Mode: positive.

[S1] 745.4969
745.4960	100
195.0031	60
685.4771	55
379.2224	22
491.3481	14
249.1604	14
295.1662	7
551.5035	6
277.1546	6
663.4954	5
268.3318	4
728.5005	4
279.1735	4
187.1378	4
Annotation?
Tentative composition C38H75NaO10P+. Retention time: 357 s.
Assigned peaks: 195.0031 = C3H9NaO6P+; 277.1546 = C11H27NaO4P+; 379.2224 = C16H37NaO6P+; 685.4771 = C36H71NaO8P+ loss of C2H4O2; 745.4960 = precursor

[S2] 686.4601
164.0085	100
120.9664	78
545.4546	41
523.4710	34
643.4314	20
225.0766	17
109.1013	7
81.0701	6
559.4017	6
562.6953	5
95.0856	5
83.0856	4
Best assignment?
Low-mass fragments fit 109.1013 C8H13+, 81.0701 C6H9+. Retention time: 400 s.

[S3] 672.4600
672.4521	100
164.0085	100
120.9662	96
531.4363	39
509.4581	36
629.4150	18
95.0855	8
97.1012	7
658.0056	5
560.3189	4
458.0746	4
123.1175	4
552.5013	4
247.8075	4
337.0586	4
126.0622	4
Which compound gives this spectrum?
Low-mass fragments fit 97.1012 C7H13+, 95.0855 C7H11+. Retention time: 359 s.

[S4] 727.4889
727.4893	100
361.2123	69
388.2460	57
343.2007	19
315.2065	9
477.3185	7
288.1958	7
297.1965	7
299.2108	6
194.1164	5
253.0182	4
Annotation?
Tentative composition C40H68N2NaO8+. Another ion of the same compound would help confirm this. Retention time: 353 s.
Assigned peaks: 194.1164 = C9H17NNaO2+; 288.1958 = C18H26NO2+; 297.1965 = C19H25N2O+; 388.2460 = C21H35NNaO4+; 727.4893 = precursor

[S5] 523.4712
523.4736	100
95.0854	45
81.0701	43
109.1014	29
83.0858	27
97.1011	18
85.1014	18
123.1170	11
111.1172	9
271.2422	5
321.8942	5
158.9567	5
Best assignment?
Tentative composition C33H63O4+. Retention time: 388 s.
Assigned peaks: 81.0701 = C6H9+; 83.0858 = C6H11+; 85.1014 = C6H13+; 95.0854 = C7H11+; 97.1011 = C7H13+; 109.1014 = C8H13+; 111.1172 = C8H15+; 123.1170 = C9H15+; 271.2422 = C20H31+; 523.4736 = precursor

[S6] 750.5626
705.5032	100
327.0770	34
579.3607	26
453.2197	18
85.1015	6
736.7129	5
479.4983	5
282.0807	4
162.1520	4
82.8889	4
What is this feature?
Neutral losses: C2H7N to 705.5032. Low-mass fragments fit 85.1015 C6H13+. Retention time: 441 s.

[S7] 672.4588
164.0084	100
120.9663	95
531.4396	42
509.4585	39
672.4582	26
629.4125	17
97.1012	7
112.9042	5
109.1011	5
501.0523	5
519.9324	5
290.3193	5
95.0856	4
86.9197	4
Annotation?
Lipid PE 29:0 (C34H68NO8P, [M+Na]+); chains and positions are not fixed. A better scan would help confirm this. Retention time: 428 s.
Assigned peaks: 95.0856 = C7H11+; 97.1012 = C7H13+; 109.1011 = C8H13+; 164.0084 = C2H8NNaO4P+; 509.4585 = C32H61O4+; 531.4396 = C32H60NaO4+; 672.4582 = precursor

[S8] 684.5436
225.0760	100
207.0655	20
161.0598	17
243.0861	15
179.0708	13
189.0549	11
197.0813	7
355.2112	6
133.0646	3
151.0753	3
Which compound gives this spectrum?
C39H74NO8+; most likely C39H70O8 as [M+NH4]+. No structure assigned. Retention time: 401 s.
Assigned peaks: 161.0598 = C10H9O2+; 179.0708 = C10H11O3+; 189.0549 = C11H9O3+; 197.0813 = C10H13O4+; 207.0655 = C11H11O4+; 225.0760 = C11H13O5+; 243.0861 = C11H15O6+; 355.2112 = C19H31O6+

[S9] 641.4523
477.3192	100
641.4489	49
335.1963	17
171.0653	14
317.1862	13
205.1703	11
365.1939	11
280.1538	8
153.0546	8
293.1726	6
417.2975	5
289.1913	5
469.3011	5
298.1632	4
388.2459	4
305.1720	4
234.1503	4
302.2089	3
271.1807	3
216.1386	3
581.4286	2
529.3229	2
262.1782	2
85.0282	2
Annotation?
Tentative composition C36H62N2NaO6+. Another ion of the same compound would help confirm this. Retention time: 352 s.
Assigned peaks: 153.0546 = C8H9O3+; 171.0653 = C8H11O4+; 205.1703 = C13H21N2+; 289.1913 = C17H25N2O2+; 298.1632 = C13H25NNaO5+; 317.1862 = C18H25N2O3+; 365.1939 = C18H30NaO6+; 641.4489 = precursor

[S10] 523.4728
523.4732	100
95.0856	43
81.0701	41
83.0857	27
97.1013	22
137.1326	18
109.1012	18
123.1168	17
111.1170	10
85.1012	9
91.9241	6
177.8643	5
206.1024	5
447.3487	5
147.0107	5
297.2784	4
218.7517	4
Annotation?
Tentative composition C33H63O4+. Retention time: 413 s.
Assigned peaks: 81.0701 = C6H9+; 83.0857 = C6H11+; 85.1012 = C6H13+; 95.0856 = C7H11+; 97.1013 = C7H13+; 109.1012 = C8H13+; 111.1170 = C8H15+; 123.1168 = C9H15+; 137.1326 = C10H17+; 297.2784 = C19H37O2+; 523.4732 = precursor

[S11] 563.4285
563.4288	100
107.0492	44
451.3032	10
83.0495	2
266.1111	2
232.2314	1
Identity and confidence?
Tentative composition C32H60NaO6+. Retention time: 404 s.
Ranked candidates for C32H60O6 [M+Na]+: tris(2-ethylhexyl) pentane-1,3,5-tricarboxylate, CCCCC(CC)COC(=O)CCC(CCC(=O)OCC(CC)CCCC)C(=O)OCC(CC)CCCC: 0.10; trioctyl pentane-1,1,1-tricarboxylate, CCCCCCCCOC(=O)C(CCCC)(C(=O)OCCCCCCCC)C(=O)OCCCCCCCC: 0.03; none of these: 0.87
Assigned peaks: 83.0495 = C5H7O+; 107.0492 = C7H7O+; 451.3032 = C24H44NaO6+; 563.4288 = precursor

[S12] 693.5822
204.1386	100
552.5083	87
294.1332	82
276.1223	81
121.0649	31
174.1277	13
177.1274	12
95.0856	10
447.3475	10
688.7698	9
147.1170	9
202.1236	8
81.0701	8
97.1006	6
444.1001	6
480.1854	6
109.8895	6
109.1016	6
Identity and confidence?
Low-mass fragments fit 174.1277 C12H16N+, 147.1170 C11H15+, 109.1016 C8H13+, 97.1006 C7H13+, 95.0856 C7H11+, 81.0701 C6H9+. Retention time: 410 s.

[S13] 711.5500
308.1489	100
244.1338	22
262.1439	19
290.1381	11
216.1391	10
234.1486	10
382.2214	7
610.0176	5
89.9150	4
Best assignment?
Candidate ion formulas, none certain: C40H75N2O8+ (88% of fragment height). Retention time: 364 s.

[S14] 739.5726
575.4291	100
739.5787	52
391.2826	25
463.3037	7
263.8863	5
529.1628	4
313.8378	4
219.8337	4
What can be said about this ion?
Candidate ion formulas, none certain: C40H81N2NaO6P+ (68% of fragment height). Retention time: 400 s.

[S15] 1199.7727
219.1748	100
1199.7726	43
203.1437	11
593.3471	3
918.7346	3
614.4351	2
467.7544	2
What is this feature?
[M+Na]+ of C73H108O12; best candidate, uncertain: Antioxidant 1010, CC(C)(C)c1cc(CCC(=O)OCC(COC(=O)CCc2cc(C(C)(C)C)c(O)c(C(C)(C)C)c2)(COC(=O)CCc2cc(C(C)(C)C)c(O)c(C(C)(C)C)c2)COC(=O)CCc2cc(C(C)(C)C)c(O)c(C(C)(C)C)c2)cc(C(C)(C)C)c1O. Retention time: 407 s.
Ranked candidates for C73H108O12 [M+Na]+: Antioxidant 1010, CC(C)(C)c1cc(CCC(=O)OCC(COC(=O)CCc2cc(C(C)(C)C)c(O)c(C(C)(C)C)c2)(COC(=O)CCc2cc(C(C)(C)C)c(O)c(C(C)(C)C)c2)COC(=O)CCc2cc(C(C)(C)C)c(O)c(C(C)(C)C)c2)cc(C(C)(C)C)c1O: 0.62; none of these: 0.38
Assigned peaks: 203.1437 = C14H19O+; 219.1748 = C15H23O+; 1199.7726 = precursor

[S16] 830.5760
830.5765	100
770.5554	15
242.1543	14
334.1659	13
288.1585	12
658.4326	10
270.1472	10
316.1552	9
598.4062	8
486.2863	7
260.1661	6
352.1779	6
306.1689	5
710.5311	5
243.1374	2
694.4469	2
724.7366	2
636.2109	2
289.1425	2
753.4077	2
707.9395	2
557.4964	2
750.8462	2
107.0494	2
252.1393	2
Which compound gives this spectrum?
Neutral losses: C2H4O2 to 770.5554. Low-mass fragments fit 107.0494 C7H7O+. Retention time: 390 s.

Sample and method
Organism or sample type: Bacillus subtilis
MS platform: Q Exactive
Preparation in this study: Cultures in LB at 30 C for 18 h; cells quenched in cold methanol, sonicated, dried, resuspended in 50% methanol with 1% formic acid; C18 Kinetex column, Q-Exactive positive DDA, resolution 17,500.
Medium: LB
Project: Bacilus subtilis fungus interaction II
Keywords: B. subtilis, non-targted metabolomics, Microbe-Microbe interaction, Chemical Ecology
Accession: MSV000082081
